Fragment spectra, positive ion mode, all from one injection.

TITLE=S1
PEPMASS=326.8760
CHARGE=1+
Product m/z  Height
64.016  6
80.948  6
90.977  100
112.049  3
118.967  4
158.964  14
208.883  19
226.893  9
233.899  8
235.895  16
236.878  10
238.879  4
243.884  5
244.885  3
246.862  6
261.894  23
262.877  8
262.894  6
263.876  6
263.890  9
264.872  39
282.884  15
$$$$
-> Likely inorganic or metal-containing ion. Eluted at 7.2 min.

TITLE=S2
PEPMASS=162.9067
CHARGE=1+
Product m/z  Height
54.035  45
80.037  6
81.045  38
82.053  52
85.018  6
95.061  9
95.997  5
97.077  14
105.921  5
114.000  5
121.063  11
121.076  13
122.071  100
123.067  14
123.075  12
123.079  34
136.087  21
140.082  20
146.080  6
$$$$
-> Not annotated. Eluted at 7.2 min.

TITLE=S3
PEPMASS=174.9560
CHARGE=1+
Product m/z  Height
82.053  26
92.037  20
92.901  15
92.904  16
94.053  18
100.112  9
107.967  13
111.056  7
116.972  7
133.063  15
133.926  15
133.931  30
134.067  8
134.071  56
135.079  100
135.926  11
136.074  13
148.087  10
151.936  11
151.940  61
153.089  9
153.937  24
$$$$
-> Not annotated. Eluted at 7.2 min.

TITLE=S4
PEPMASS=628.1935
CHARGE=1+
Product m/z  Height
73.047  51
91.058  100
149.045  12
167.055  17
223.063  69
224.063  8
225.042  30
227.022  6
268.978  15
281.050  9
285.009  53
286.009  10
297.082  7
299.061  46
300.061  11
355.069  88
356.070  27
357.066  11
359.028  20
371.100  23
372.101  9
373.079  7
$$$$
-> Likely siloxane background ion. Eluted at 7.3 min.

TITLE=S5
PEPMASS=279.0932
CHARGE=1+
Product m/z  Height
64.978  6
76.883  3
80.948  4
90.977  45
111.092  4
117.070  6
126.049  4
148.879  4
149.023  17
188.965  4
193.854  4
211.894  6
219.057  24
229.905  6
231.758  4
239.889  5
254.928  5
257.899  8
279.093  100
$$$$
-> Composition C18H16OP+; not identified further. This scan alone may not settle the call. Eluted at 7.3 min.

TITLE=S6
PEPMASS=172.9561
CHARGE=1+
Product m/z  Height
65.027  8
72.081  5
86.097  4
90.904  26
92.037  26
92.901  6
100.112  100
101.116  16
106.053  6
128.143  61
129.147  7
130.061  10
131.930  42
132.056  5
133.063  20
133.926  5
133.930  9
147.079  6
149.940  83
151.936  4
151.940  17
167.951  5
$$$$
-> Likely inorganic or metal-containing ion. This scan alone may not settle the call. Eluted at 7.3 min.

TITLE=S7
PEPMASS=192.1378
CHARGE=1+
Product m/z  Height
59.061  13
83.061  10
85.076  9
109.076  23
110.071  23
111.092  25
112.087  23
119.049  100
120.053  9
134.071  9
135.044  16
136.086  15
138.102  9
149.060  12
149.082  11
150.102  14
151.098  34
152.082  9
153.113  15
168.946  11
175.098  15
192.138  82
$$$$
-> Tentative composition C12H18NO+. Eluted at 7.3 min.

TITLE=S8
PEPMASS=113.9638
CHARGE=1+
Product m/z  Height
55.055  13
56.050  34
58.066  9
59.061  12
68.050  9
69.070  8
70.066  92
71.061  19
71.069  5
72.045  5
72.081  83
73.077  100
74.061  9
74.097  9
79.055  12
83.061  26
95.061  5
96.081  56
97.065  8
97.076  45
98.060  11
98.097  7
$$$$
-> Unassigned. Eluted at 7.3 min.

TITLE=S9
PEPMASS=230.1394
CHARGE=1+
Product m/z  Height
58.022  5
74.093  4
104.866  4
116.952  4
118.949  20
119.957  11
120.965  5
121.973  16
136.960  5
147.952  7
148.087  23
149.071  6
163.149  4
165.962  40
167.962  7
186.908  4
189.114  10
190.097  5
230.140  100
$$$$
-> Tentative composition C12H16N5+. This ion alone may not settle the call. Eluted at 7.3 min.

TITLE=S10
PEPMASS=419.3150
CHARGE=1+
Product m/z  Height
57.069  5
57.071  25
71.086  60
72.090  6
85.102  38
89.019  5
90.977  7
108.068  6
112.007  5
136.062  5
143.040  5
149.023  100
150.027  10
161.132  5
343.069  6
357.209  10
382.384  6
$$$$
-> Fragments with one fitting formula: 149.023 C8H5O3+, 136.062 C5H6N5+, 85.102 C6H13+, 57.069 C4H9+. Commonly read as 149.023 (phthalate), though other structures fit. Eluted at 7.3 min.

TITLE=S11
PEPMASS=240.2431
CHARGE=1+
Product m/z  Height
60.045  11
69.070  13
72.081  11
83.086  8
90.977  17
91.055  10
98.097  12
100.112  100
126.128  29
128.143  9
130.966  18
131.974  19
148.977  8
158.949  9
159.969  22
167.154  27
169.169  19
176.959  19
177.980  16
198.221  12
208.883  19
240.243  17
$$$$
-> C14H30N3+; most likely C14H29N3 as [M+H]+. No structure assigned. Eluted at 7.3 min.
Assigned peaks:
- 240.243 = precursor
- 198.221 = C13H28N+ loss of CH2N2
- 169.169 = C10H21N2+ loss of C4H9N
- 167.154 = C10H19N2+ loss of C4H11N
- 128.143 = C8H18N+
- 126.128 = C8H16N+
- 100.112 = C6H14N+
- 98.097 = C6H12N+
- 91.055 = C7H7+
- 83.086 = C6H11+
- 72.081 = C4H10N+
- 69.070 = C5H9+

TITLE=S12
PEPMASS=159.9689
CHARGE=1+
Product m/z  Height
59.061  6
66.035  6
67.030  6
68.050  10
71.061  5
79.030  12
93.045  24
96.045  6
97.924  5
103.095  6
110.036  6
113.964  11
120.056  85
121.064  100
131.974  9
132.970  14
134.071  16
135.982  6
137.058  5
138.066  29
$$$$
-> Mass differences fit CH2O2 to 113.964. Eluted at 7.3 min.

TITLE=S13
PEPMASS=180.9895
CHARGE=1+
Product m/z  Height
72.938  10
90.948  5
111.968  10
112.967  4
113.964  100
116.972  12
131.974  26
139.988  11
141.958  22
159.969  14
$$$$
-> Likely inorganic or metal-containing ion. Eluted at 7.4 min.

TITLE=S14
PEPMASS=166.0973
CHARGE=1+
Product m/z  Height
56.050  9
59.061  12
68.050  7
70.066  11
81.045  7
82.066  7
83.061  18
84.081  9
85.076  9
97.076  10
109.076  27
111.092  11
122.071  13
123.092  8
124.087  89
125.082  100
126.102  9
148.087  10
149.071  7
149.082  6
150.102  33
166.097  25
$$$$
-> C8H12N3O+; most likely C8H11N3O as [M+H]+. No structure assigned. This scan alone may not settle the call. Eluted at 7.4 min.
Assigned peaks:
- 166.097 = precursor
- 149.071 = C8H9N2O+ loss of NH3
- 148.087 = C8H10N3+ loss of H2O
- 124.087 = C6H10N3+ loss of C2H2O
- 123.092 = C7H11N2+ loss of HNCO
- 122.071 = C6H8N3+ loss of C2H4O
- 111.092 = C6H11N2+ loss of C2HNO
- 109.076 = C6H9N2+ loss of C2H3NO
- 97.076 = C5H9N2+ loss of C3H3NO
- 85.076 = C4H9N2+ loss of C4H3NO
- 84.081 = C5H10N+ loss of C3H2N2O
- 83.061 = C4H7N2+ loss of C4H5NO
- 82.066 = C5H8N+ loss of C3H4N2O
- 81.045 = C4H5N2+ loss of C4H7NO
- 70.066 = C4H8N+ loss of C4H4N2O
- 68.050 = C4H6N+ loss of C4H6N2O
- 59.061 = C2H7N2+
- 56.050 = C3H6N+
Structure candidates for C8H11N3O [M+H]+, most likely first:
- N-(2,5-dimethylpyrimidin-4-yl)acetamide, CC(=O)Nc1nc(C)ncc1C (in silico): 0.08
- CC(=O)Nc1cnc(C)nc1C (in silico): 0.04
- CC(=O)Nc1nc(C)cnc1C (in silico): 0.03
- not listed: 0.85

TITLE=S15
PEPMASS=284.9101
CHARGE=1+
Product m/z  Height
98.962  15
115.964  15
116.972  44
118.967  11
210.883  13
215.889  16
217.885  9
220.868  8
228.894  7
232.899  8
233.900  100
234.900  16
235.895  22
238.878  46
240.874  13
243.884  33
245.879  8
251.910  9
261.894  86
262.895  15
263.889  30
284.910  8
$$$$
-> Likely inorganic or metal-containing ion. Eluted at 7.4 min.

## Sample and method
Mass spectrometer: Q Exactive
Run details: run type: pooled QC
Dataset: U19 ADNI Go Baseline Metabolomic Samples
